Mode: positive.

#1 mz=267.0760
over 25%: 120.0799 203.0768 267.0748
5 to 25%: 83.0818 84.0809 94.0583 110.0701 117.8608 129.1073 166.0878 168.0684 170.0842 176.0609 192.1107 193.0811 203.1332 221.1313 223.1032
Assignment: By mass alone: 84.0809 C5H10N+. Possible markers: 84.0809 (lysine or pipecolate immonium). No confident formula. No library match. tR 4.7 min.

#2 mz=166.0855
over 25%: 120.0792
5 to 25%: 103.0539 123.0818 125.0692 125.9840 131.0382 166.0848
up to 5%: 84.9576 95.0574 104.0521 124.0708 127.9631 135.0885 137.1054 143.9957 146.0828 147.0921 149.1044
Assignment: The ion is C9H12NO2+. This scan alone may not settle the call. tR 4.7 min.

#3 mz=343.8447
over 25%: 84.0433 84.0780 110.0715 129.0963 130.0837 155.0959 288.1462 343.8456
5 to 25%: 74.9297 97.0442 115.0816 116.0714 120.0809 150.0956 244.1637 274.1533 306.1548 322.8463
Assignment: By mass alone: 120.0809 C8H10N+. Possible markers: 120.0809 (phenylalanine immonium). No confident formula. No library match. tR 4.7 min.

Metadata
Organism listed for the study: Escherichia coli
Acquired on: maXis 4G
Study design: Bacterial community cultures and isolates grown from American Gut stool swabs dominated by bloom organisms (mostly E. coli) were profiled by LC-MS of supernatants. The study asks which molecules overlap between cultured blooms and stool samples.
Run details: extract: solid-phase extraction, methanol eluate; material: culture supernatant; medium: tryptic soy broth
Title: AMG Bloom Attack
